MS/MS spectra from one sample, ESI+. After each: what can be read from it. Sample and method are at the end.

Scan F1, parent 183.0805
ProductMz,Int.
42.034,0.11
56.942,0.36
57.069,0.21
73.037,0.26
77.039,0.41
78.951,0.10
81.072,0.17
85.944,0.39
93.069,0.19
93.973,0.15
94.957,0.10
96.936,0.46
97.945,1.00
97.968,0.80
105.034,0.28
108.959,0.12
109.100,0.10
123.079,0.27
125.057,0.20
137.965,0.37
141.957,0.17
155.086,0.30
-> Best ion formula, uncertain: C13H11O+. Much of the strong signal is not assigned to this ion. It comes off at 9.1 min.

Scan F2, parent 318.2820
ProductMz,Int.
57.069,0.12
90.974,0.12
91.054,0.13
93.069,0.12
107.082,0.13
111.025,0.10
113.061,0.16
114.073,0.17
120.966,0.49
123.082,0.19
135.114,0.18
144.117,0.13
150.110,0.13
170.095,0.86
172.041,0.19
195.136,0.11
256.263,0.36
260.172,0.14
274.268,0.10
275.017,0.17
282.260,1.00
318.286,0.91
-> Precursor loses 2 H2O to 282.260. Fragments with one fitting formula: 91.054 C7H7+, 57.069 C4H9+. It comes off at 9.1 min.

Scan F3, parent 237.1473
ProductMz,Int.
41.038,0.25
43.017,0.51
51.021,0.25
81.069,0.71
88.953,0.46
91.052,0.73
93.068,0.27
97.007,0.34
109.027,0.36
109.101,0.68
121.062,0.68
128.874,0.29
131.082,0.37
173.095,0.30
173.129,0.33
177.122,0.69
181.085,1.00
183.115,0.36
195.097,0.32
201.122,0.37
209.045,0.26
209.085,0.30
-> Best ion formula, uncertain: C14H21O3+. This spectrum alone may not be enough to confirm it. Much of the strong signal is not assigned to this ion. It comes off at 9.1 min.

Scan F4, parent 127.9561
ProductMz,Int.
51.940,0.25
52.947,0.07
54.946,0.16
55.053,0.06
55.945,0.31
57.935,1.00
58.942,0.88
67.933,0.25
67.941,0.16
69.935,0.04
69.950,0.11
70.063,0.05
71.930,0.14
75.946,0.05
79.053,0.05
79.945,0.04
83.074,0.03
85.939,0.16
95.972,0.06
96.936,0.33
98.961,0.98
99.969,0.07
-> Likely inorganic or metal-containing ion. It comes off at 9.1 min.

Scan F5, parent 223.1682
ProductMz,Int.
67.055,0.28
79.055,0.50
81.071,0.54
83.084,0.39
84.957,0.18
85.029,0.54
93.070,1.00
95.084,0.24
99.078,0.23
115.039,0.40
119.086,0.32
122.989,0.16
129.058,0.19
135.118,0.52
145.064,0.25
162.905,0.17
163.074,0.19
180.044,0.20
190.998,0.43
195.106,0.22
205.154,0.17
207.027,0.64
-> Best ion formula, uncertain: C14H23O2+. Much of the strong signal is not assigned to this ion. It comes off at 9.1 min.

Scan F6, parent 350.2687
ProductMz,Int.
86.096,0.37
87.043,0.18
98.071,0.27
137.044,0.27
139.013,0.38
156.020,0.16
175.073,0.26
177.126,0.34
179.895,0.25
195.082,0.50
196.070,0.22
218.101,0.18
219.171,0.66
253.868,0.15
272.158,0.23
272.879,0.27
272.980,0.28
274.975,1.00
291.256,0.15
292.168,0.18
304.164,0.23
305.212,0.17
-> Fragments with one fitting formula: 87.043 C4H7O2+, 86.096 C5H12N+. It comes off at 9.1 min.

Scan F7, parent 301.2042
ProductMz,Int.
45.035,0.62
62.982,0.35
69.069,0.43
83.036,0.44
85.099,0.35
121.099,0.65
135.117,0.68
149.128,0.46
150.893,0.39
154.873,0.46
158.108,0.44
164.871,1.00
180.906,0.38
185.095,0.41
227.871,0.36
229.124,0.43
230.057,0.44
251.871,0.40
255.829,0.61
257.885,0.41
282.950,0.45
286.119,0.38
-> Fragments with one fitting formula: 135.117 C10H15+, 69.069 C5H9+, 45.035 C2H5O+. It comes off at 9.2 min.

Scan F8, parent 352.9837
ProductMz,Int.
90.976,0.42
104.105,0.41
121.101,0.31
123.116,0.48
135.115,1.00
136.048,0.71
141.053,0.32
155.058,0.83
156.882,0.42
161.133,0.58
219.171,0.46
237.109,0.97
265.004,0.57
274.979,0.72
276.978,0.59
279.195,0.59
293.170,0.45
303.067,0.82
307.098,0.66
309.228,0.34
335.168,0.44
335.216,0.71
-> Fragments with one fitting formula: 123.116 C9H15+, 121.101 C9H13+. It comes off at 9.2 min.

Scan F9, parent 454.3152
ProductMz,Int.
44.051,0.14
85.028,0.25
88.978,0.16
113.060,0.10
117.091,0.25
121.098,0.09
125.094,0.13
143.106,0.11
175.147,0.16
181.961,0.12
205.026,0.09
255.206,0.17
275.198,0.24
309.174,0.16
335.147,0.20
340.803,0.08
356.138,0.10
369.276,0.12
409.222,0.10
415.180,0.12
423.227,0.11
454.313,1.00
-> Fragments with one fitting formula: 113.060 C6H9O2+, 85.028 C4H5O2+. It comes off at 9.2 min.

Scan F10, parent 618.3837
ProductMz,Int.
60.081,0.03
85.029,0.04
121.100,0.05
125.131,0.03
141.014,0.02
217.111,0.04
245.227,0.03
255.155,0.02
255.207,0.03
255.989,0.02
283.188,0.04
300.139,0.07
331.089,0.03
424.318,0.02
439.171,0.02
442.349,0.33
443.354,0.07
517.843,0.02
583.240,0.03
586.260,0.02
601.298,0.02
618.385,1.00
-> Precursor loses C6H8O6 to 442.349. Fragments with one fitting formula: 85.029 C4H5O2+, 60.081 C3H10N+. It comes off at 9.2 min.

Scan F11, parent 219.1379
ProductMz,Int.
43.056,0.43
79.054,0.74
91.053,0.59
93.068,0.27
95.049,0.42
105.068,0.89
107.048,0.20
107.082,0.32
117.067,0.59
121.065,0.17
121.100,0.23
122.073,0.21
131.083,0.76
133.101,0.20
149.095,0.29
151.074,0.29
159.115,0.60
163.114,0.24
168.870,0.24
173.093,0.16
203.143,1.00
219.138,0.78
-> Ion formula C14H19O2+; adduct and structure open. It comes off at 9.2 min.

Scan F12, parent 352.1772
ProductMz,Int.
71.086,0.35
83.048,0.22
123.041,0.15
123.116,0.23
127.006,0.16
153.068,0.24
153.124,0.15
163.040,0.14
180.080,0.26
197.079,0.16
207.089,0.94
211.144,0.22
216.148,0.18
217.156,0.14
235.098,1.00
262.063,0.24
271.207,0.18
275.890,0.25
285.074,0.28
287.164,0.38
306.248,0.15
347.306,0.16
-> Tentatively CC(C)C(NCc1ccc(-c2ccccc2-c2nn[nH]n2)cc1)C(=O)O (C19H21N5O2, [M+H]+). It comes off at 9.3 min.

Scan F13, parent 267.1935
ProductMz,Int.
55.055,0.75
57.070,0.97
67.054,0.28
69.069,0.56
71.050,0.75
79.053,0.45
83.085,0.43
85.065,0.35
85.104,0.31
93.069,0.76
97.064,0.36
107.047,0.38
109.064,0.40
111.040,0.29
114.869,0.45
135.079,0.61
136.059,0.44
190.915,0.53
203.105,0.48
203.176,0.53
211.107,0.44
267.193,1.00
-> Best ion formula, uncertain: C16H27O3+. This spectrum alone may not be enough to confirm it. It comes off at 9.3 min.

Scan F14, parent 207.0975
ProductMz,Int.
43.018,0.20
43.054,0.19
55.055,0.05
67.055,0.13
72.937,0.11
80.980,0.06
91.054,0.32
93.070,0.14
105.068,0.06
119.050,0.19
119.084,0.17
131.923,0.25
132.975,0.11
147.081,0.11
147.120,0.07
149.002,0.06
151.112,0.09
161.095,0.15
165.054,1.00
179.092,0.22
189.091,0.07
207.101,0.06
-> Best ion formula, uncertain: C10H16NaO3+. This spectrum alone may not be enough to confirm it. It comes off at 9.3 min.

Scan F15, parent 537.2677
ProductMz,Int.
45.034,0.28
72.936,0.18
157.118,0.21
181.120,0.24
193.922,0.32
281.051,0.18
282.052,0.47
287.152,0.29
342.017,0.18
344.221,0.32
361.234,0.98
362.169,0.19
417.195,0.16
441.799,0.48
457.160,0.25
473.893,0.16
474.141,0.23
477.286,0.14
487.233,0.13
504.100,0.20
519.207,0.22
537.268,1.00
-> Precursor loses C6H8O6 to 361.234. Fragments with one fitting formula: 45.034 C2H5O+. It comes off at 9.3 min.

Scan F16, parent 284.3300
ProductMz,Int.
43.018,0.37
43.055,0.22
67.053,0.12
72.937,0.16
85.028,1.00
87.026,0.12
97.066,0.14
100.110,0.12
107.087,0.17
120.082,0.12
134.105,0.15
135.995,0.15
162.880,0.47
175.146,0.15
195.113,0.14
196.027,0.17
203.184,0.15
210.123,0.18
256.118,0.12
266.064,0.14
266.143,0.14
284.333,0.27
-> Fragments with one fitting formula: 43.055 C3H7+, 43.018 C2H3O+. It comes off at 9.3 min.

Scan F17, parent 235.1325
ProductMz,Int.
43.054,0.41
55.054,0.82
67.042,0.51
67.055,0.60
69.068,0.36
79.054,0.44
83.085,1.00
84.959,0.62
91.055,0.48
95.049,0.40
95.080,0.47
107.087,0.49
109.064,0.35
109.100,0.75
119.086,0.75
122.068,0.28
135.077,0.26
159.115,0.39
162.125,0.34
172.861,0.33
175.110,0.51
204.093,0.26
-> Likely formula C14H18O3 ([M+H]+, ion C14H19O3+). It comes off at 9.3 min.

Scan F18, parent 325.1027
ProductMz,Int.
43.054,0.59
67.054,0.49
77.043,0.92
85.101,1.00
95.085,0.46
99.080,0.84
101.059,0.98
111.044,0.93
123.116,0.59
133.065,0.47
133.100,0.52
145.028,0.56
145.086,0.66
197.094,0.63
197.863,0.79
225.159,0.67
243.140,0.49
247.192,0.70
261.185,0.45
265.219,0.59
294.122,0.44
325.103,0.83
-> Fragments with one fitting formula: 123.116 C9H15+, 95.085 C7H11+, 85.101 C6H13+, 67.054 C5H7+, 43.054 C3H7+. It comes off at 9.4 min.

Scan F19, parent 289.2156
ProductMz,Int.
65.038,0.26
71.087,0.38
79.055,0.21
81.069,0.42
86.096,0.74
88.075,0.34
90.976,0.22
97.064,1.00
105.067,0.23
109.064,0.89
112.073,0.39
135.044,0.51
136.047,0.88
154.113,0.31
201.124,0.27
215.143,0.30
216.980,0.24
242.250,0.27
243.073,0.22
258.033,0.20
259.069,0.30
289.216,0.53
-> Fragments with one fitting formula: 88.075 C4H10NO+, 86.096 C5H12N+, 79.055 C6H7+, 65.038 C5H5+. It comes off at 9.4 min.

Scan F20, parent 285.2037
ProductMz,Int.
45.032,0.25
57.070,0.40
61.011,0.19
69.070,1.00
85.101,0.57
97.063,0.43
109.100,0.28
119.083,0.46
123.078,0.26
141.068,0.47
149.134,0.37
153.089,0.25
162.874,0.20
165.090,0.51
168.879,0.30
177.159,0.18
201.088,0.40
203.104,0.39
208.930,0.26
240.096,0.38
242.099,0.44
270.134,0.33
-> Fragments with one fitting formula: 85.101 C6H13+, 69.070 C5H9+, 57.070 C4H9+. It comes off at 9.4 min.

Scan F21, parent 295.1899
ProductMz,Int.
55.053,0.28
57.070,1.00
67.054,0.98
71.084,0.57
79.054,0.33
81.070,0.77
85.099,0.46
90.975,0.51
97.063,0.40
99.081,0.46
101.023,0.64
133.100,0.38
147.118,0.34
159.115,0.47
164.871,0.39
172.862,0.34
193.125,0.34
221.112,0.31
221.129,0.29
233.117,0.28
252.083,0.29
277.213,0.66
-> Ion formula C17H27O4+; adduct and structure open. Much of the strong signal is not assigned to this ion. It comes off at 9.4 min.

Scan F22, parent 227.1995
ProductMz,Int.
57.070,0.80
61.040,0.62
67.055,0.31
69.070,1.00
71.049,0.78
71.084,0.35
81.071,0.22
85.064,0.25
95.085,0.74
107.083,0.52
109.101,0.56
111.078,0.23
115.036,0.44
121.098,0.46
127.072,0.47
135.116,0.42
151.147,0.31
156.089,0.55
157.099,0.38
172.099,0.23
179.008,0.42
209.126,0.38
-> Best ion formula, uncertain: C14H27O2+. Much of the strong signal is not assigned to this ion. It comes off at 9.4 min.

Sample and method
Species: Homo sapiens
Mass spectrometer: 6545 Q-TOF LC/MS
Sample: dose: 5 uL injection; method: reversed-phase LC
Study: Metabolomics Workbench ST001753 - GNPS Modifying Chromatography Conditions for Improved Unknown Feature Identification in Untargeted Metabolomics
